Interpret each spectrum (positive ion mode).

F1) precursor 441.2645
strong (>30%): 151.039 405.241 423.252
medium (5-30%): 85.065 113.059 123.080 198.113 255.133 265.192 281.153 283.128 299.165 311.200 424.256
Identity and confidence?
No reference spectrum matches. No formula scored well. Small ions: 123.080 C8H11O+, 113.059 C6H9O2+, 85.065 C5H9O+. It comes off at 4.0 min.

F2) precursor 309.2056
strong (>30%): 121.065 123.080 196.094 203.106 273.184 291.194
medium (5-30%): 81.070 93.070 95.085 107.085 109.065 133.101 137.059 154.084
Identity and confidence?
Ion formula C18H29O4+; adduct and structure open. Confidence 1.00. It comes off at 4.1 min.
Assigned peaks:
  291.194: C18H27O3+ (loss of H2O)
  273.184: C18H25O2+ (loss of 2 H2O)
  137.059: C8H9O2+ (loss of C10H20O2)
  133.101: C10H13+ (loss of C8H16O4)
  123.080: C8H11O+ (loss of C10H18O3)
  121.065: C8H9O+ (loss of C10H20O3)
  109.065: C7H9O+
  107.085: C8H11+
  95.085: C7H11+
  93.070: C7H9+
  81.070: C6H9+

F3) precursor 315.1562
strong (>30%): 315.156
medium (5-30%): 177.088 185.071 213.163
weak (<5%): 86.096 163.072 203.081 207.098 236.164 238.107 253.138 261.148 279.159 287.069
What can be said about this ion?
Best ion formula, uncertain: C17H24NaO4+. Another ion of the same compound would help confirm this. Confidence 0.78. It comes off at 4.1 min.
Assigned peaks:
  315.156: C17H24NaO4+ (precursor)
  279.159: C16H23O4+ (loss of CHNa)
  261.148: C16H21O3+ (loss of CH3NaO)
  213.163: C16H21+ (loss of CH3NaO4)
  207.098: C10H16NaO3+ (loss of C7H8O)
  177.088: C9H14NaO2+ (loss of C8H10O2)
  163.072: C8H12NaO2+ (loss of C9H12O2)

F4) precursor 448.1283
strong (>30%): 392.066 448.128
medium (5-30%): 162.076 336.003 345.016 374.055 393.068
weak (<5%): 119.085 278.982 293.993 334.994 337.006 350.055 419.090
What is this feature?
Reads as metal adduct ion. Confidence 0.50. It comes off at 4.2 min.

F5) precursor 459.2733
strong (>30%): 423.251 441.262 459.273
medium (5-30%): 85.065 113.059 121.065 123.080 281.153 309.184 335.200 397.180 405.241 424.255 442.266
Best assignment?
C27H39O6+; most likely C27H38O6 as [M+H]+. No structure assigned. Class: Steroids and steroid derivatives. Confidence 0.71. It comes off at 4.2 min.
Assigned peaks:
  459.273: C27H39O6+ (precursor)
  441.262: C27H37O5+ (loss of H2O)
  423.251: C27H35O4+ (loss of 2 H2O)
  405.241: C27H33O3+ (loss of 3 H2O)
  309.184: C21H25O2+ (loss of C6H14O4)
  281.153: C19H21O2+ (loss of C8H18O4)
  123.080: C8H11O+
  121.065: C8H9O+
  113.059: C6H9O2+
  85.065: C5H9O+

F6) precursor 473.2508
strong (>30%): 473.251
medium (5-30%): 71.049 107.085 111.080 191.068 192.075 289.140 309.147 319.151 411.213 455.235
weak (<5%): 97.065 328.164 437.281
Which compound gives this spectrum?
C25H38NaO7+; most likely C25H38O7 as [M+Na]+. No structure assigned. This scan alone may not settle the call. Confidence 0.77. It comes off at 4.3 min.
Assigned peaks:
  473.251: C25H38NaO7+ (precursor)
  411.213: C23H32NaO5+ (loss of C2H6O2)
  328.164: C18H25NaO4+•
  319.151: C16H24NaO5+ (loss of C9H14O2)
  289.140: C15H22NaO4+ (loss of C10H16O3)
  191.068: C9H12NaO3+
  111.080: C7H11O+
  107.085: C8H11+
  97.065: C6H9O+
  71.049: C4H7O+

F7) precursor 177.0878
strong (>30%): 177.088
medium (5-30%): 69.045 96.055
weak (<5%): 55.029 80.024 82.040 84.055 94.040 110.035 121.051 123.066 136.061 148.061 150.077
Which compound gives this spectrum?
C7H9N6+; most likely C7H8N6 as [M+H]+. No structure assigned. Confidence 0.75. It comes off at 4.3 min.
Assigned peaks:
  177.088: C7H9N6+ (precursor)
  150.077: C6H8N5+ (loss of HCN)
  148.061: C6H6N5+ (loss of CH3N)
  136.061: C5H6N5+ (loss of C2H3N)
  123.066: C5H7N4+ (loss of C2H2N2)
  121.051: C5H5N4+ (loss of C2H4N2)
  96.055: C4H6N3+ (loss of C3H3N3)
  94.040: C4H4N3+ (loss of C3H5N3)
  84.055: C3H6N3+ (loss of C4H3N3)
  82.040: C3H4N3+ (loss of C4H5N3)
  80.024: C3H2N3+ (loss of C4H7N3)
  69.045: C3H5N2+ (loss of C4H4N4)
  55.029: C2H3N2+ (loss of C5H6N4)

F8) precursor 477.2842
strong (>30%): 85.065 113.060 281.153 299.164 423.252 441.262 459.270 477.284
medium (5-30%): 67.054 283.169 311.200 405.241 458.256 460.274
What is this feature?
C27H41O7+; most likely C27H40O7 as [M+H]+. No structure assigned. Confidence 0.77. It comes off at 4.4 min.
Assigned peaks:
  477.284: C27H41O7+ (precursor)
  441.262: C27H37O5+ (loss of 2 H2O)
  423.252: C27H35O4+ (loss of 3 H2O)
  405.241: C27H33O3+ (loss of H8O4)
  311.200: C21H27O2+ (loss of C6H14O5)
  299.164: C19H23O3+ (loss of C8H18O4)
  283.169: C19H23O2+ (loss of C8H18O5)
  113.060: C6H9O2+
  85.065: C5H9O+
  67.054: C5H7+

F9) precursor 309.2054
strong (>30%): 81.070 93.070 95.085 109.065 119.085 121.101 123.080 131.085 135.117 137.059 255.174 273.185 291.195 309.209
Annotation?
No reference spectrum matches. No formula scored well. Mass differences fit H2O to 291.195, 2 H2O to 273.185, 3 H2O to 255.174. Small ions: 135.117 C10H15+, 131.085 C10H11+, 123.080 C8H11O+, 121.101 C9H13+, 119.085 C9H11+, 109.065 C7H9O+, 95.085 C7H11+, 93.070 C7H9+, 81.070 C6H9+. It comes off at 4.4 min.

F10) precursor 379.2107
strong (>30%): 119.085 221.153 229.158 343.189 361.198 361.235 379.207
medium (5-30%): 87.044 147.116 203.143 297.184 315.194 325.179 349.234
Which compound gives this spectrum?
Ion formula C21H31O6+; adduct and structure open. Confidence 1.00. It comes off at 4.5 min.
Assigned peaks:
  379.207: C21H31O6+ (precursor)
  343.189: C21H27O4+ (loss of 2 H2O)
  325.179: C21H25O3+ (loss of 3 H2O)
  315.194: C20H27O3+ (loss of CH2O2 + H2O)
  297.184: C20H25O2+ (loss of CH6O4)
  229.158: C16H21O+ (loss of C5H10O5)
  221.153: C14H21O2+ (loss of C7H10O4)
  203.143: C14H19O+ (loss of C7H12O5)
  147.116: C11H15+
  119.085: C9H11+
  87.044: C4H7O2+
Structure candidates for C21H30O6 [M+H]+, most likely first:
  0.07 Tricycloalterfurene F, CC(=CC1CC2(C)OC3=C(CC2O1)C(=O)C(O)CC3)CCCC(C)C(=O)O
  0.03 Tricycloalterfurene E, CC(=CC1CC2(C)OC3=C(CC2O1)C(=O)CCC3O)CCCC(C)C(=O)O
  0.90 something else

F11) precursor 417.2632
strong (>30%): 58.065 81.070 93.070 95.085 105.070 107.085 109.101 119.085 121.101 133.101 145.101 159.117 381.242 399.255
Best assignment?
C25H37O5+; most likely C25H36O5 as [M+H]+. No structure assigned. Confidence 0.77. It comes off at 4.5 min.
Assigned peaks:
  381.242: C25H33O3+ (loss of 2 H2O)
  159.117: C12H15+
  145.101: C11H13+
  133.101: C10H13+
  121.101: C9H13+
  119.085: C9H11+
  109.101: C8H13+
  107.085: C8H11+
  105.070: C8H9+
  95.085: C7H11+
  93.070: C7H9+
  81.070: C6H9+

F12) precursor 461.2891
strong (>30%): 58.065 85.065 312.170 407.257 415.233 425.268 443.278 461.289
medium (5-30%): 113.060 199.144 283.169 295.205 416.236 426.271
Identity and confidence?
C27H41O6+; most likely C27H40O6 as [M+H]+. No structure assigned. Confidence 0.81. It comes off at 4.5 min.
Assigned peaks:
  461.289: C27H41O6+ (precursor)
  443.278: C27H39O5+ (loss of H2O)
  425.268: C27H37O4+ (loss of 2 H2O)
  407.257: C27H35O3+ (loss of 3 H2O)
  295.205: C21H27O+ (loss of C6H14O5)
  283.169: C19H23O2+ (loss of C8H18O4)
  113.060: C6H9O2+
  85.065: C5H9O+

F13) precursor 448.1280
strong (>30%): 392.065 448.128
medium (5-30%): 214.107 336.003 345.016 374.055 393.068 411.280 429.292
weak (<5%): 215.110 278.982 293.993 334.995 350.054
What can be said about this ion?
Reads as metal adduct ion. Confidence 0.50. It comes off at 4.6 min.

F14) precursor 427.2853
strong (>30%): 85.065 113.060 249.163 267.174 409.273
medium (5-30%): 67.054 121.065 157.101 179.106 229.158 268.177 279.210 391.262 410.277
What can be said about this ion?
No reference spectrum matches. No formula scored well. Small ions: 157.101 C12H13+, 121.065 C8H9O+, 113.060 C6H9O2+, 85.065 C5H9O+, 67.054 C5H7+. It comes off at 4.6 min.

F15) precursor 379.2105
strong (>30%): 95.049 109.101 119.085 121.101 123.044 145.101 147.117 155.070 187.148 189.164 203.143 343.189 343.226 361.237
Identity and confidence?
C21H31O6+; most likely C21H30O6 as [M+H]+. No structure assigned. Confidence 0.74. It comes off at 4.6 min.
Assigned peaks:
  343.189: C21H27O4+ (loss of 2 H2O)
  203.143: C14H19O+ (loss of C7H12O5)
  189.164: C14H21+ (loss of C7H10O6)
  187.148: C14H19+ (loss of C7H12O6)
  155.070: C8H11O3+
  147.117: C11H15+
  145.101: C11H13+
  123.044: C7H7O2+
  121.101: C9H13+
  119.085: C9H11+
  109.101: C8H13+
  95.049: C6H7O+

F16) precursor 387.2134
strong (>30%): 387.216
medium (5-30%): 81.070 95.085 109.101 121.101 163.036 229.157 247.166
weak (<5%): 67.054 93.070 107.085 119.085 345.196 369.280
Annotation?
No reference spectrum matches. Ranked ion formulas (unconfirmed): C21H32NaO5+ (score 0.09, explains 91%). Small ions: 121.101 C9H13+, 119.085 C9H11+, 109.101 C8H13+, 107.085 C8H11+, 95.085 C7H11+, 93.070 C7H9+, 81.070 C6H9+, 67.054 C5H7+. It comes off at 4.6 min.

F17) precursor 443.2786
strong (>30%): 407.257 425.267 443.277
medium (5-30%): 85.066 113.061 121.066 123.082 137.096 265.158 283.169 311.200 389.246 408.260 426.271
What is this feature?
C27H39O5+; most likely C27H38O5 as [M+H]+. No structure assigned. Confidence 0.82. It comes off at 4.6 min.
Assigned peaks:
  443.277: C27H39O5+ (precursor)
  425.267: C27H37O4+ (loss of H2O)
  407.257: C27H35O3+ (loss of 2 H2O)
  389.246: C27H33O2+ (loss of 3 H2O)
  311.200: C21H27O2+ (loss of C6H12O3)
  283.169: C19H23O2+ (loss of C8H16O3)
  265.158: C19H21O+ (loss of C8H18O4)
  137.096: C9H13O+
Structure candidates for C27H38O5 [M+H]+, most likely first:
  0.13 CC1CCC2(OC1)OC1CC3C4CC=C5CC(=O)CCC5(C)C4CC(=O)C3(C)C1(O)C2C
  0.87 something else

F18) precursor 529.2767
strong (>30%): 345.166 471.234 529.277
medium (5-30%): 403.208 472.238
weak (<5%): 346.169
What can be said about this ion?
C28H42NaO8+; most likely C28H42O8 as [M+Na]+. No structure assigned. Confidence 0.78. It comes off at 4.7 min.
Assigned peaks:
  529.277: C28H42NaO8+ (precursor)
  471.234: C25H36NaO7+ (loss of C3H6O)
  403.208: C21H32NaO6+ (loss of C7H10O2)
  345.166: C18H26NaO5+ (loss of C10H16O3)

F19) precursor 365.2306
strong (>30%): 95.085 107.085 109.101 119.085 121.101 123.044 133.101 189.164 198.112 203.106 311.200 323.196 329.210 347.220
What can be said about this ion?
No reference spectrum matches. No formula scored well. Mass differences fit H2O to 347.220, 2 H2O to 329.210, 3 H2O to 311.200. Small ions: 133.101 C10H13+, 123.044 C7H7O2+, 121.101 C9H13+, 119.085 C9H11+, 109.101 C8H13+, 107.085 C8H11+, 95.085 C7H11+. It comes off at 4.7 min.

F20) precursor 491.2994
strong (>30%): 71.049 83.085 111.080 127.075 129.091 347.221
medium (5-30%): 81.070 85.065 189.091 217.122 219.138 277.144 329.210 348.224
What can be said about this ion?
Best ion formula, uncertain: C28H43O7+. Confidence 0.81. It comes off at 4.7 min.
Assigned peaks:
  347.221: C21H31O4+ (loss of C7H12O3)
  329.210: C21H29O3+ (loss of C7H14O4)
  277.144: C16H21O4+
  219.138: C14H19O2+
  217.122: C14H17O2+
  189.091: C12H13O2+
  129.091: C7H13O2+
  127.075: C7H11O2+
  111.080: C7H11O+
  85.065: C5H9O+
  83.085: C6H11+
  81.070: C6H9+
  71.049: C4H7O+

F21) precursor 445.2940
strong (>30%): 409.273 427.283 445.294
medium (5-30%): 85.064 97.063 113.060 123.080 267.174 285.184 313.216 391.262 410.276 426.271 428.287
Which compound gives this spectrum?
C27H41O5+; most likely C27H40O5 as [M+H]+. No structure assigned. Confidence 0.89. It comes off at 4.8 min.
Assigned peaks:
  445.294: C27H41O5+ (precursor)
  427.283: C27H39O4+ (loss of H2O)
  409.273: C27H37O3+ (loss of 2 H2O)
  391.262: C27H35O2+ (loss of 3 H2O)
  313.216: C21H29O2+ (loss of C6H12O3)
  285.184: C19H25O2+ (loss of C8H16O3)
  267.174: C19H23O+ (loss of C8H18O4)
  123.080: C8H11O+
  113.060: C6H9O2+

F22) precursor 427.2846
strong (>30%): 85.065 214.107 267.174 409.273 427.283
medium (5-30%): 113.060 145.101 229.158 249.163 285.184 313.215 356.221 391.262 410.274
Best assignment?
Ion formula C27H39O4+; adduct and structure open. This scan alone may not settle the call. Confidence 0.93. It comes off at 4.8 min.
Assigned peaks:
  427.283: C27H39O4+ (precursor)
  409.273: C27H37O3+ (loss of H2O)
  391.262: C27H35O2+ (loss of 2 H2O)
  313.215: C21H29O2+ (loss of C6H10O2)
  285.184: C19H25O2+ (loss of C8H14O2)
  267.174: C19H23O+ (loss of C8H16O3)
  249.163: C19H21+ (loss of C8H18O4)
  229.158: C16H21O+ (loss of C11H18O3)
  145.101: C11H13+
  113.060: C6H9O2+
  85.065: C5H9O+

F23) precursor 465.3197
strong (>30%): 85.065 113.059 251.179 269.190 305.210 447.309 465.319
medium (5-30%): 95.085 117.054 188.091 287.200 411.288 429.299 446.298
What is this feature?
C27H45O6+; most likely C27H44O6 as [M+H]+. No structure assigned. Confidence 0.80. It comes off at 4.9 min.
Assigned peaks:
  465.319: C27H45O6+ (precursor)
  447.309: C27H43O5+ (loss of H2O)
  429.299: C27H41O4+ (loss of 2 H2O)
  411.288: C27H39O3+ (loss of 3 H2O)
  305.210: C19H29O3+ (loss of C8H16O3)
  287.200: C19H27O2+ (loss of C8H18O4)
  251.179: C19H23+
  117.054: C5H9O3+
  113.059: C6H9O2+
  95.085: C7H11+
  85.065: C5H9O+

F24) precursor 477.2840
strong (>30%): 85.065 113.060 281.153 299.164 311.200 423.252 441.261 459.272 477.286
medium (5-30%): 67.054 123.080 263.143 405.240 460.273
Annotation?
C27H41O7+; most likely C27H40O7 as [M+H]+. No structure assigned. Confidence 0.78. It comes off at 4.9 min.
Assigned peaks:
  477.286: C27H41O7+ (precursor)
  459.272: C27H39O6+ (loss of H2O)
  423.252: C27H35O4+ (loss of 3 H2O)
  405.240: C27H33O3+ (loss of H8O4)
  311.200: C21H27O2+ (loss of C6H14O5)
  299.164: C19H23O3+ (loss of C8H18O4)
  123.080: C8H11O+
  113.060: C6H9O2+
  85.065: C5H9O+
  67.054: C5H7+

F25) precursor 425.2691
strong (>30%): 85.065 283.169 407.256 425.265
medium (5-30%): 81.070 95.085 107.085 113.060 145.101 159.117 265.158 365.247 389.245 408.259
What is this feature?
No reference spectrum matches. No formula scored well. Small ions: 159.117 C12H15+, 145.101 C11H13+, 113.060 C6H9O2+, 107.085 C8H11+, 95.085 C7H11+, 85.065 C5H9O+, 81.070 C6H9+. It comes off at 5.0 min.

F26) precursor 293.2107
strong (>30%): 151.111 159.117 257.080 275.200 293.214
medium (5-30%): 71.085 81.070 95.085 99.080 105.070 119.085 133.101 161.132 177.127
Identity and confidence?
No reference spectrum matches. No formula scored well. Mass differences fit H2O to 275.200. Small ions: 161.132 C12H17+, 159.117 C12H15+, 151.111 C10H15O+, 133.101 C10H13+, 119.085 C9H11+, 105.070 C8H9+, 99.080 C6H11O+, 95.085 C7H11+, 81.070 C6H9+, 71.085 C5H11+. It comes off at 5.0 min.

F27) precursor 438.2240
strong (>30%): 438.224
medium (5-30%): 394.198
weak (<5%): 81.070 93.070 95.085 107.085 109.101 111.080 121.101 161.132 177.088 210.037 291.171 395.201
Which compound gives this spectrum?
C24H33NNaO5+; most likely C24H33NO5 as [M+Na]+. No structure assigned. Confidence 0.90. It comes off at 5.1 min.
Assigned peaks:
  438.224: C24H33NNaO5+ (precursor)
  394.198: C22H29NNaO4+ (loss of C2H4O)
  291.171: C19H24NaO+ (loss of C5H9NO4)
  210.037: C7H9NNaO5+
  177.088: C9H14NaO2+
  161.132: C12H17+
  121.101: C9H13+
  111.080: C7H11O+
  109.101: C8H13+
  107.085: C8H11+
  95.085: C7H11+
  93.070: C7H9+
  81.070: C6H9+

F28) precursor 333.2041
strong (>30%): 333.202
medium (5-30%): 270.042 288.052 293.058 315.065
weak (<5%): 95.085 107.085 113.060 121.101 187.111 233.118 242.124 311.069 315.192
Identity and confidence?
Best ion formula, uncertain: C18H30NaO4+. This scan alone may not settle the call. It comes off at 5.1 min.

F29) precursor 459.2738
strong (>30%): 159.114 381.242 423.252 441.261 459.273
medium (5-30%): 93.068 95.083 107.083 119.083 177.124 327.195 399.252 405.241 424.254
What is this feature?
Ion formula C27H39O6+; adduct and structure open. This scan alone may not settle the call. Some main peaks are unassigned, so the spectrum may be mixed. It comes off at 5.1 min.

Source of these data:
Organism: Alternaria
Instrument: Q Exactive
Study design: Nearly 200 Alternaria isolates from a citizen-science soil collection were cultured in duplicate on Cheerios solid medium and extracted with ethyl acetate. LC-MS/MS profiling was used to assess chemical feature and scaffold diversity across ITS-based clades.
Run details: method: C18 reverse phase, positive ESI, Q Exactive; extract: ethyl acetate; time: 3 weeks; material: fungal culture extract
Dataset: Chemical and Genetic Fungal Diversity
